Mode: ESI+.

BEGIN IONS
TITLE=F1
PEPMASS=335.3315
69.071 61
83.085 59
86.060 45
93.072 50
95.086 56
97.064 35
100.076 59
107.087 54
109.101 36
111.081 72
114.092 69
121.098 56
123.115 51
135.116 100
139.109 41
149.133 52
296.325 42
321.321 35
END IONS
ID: Ion formula C23H43O+; adduct and structure open. This ion alone may not settle the call. RT = 572 s

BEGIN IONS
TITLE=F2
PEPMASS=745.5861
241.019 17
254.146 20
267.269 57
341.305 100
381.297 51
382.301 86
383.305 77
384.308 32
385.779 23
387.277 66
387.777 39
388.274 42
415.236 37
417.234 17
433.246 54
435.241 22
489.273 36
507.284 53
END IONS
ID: No confident formula. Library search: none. RT = 520 s

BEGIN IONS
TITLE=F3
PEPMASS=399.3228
112.077 4
126.092 5
140.108 8
154.120 5
168.137 8
182.154 5
268.299 31
269.302 6
292.300 5
294.278 24
295.283 3
311.295 100 C20H39O2+ (loss of C7H4)
312.301 17
338.308 10
339.303 5 C25H39+ (loss of C2H4O2)
353.323 3
381.312 19 C27H41O+ (loss of H2O)
399.322 16 precursor
END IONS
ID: Tentative composition C27H43O2+. This spectrum alone may not be enough to confirm it. RT = 476 s

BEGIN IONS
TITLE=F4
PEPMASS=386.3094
87.027 5 C4H7S+
88.022 9 C3H6NS+
95.088 7
109.102 7
134.028 5 C4H8NO2S+
268.300 20 C18H38N+
269.303 7
294.315 19 C20H40N+ (loss of C2H4O2S)
295.319 5
297.261 7 C19H37S+ (loss of C3H7NO2)
299.276 18 C19H39S+ (loss of C3H5NO2)
300.280 8
323.276 5 C21H39S+ (loss of CH5NO2)
340.305 82 C21H42NS+ (loss of CH2O2)
341.309 19
368.299 9 C22H42NOS+ (loss of H2O)
369.285 8
386.310 100 precursor
END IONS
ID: Tentative composition C22H44NO2S+. RT = 466 s

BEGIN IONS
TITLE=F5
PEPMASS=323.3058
305.294 43 C20H37N2+ (loss of H2O)
306.293 6
323.306 100 precursor
END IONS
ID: Ion formula C20H39N2O+; adduct and structure open. RT = 384 s

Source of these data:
Species: Mus musculus
Instrument: impact
Method: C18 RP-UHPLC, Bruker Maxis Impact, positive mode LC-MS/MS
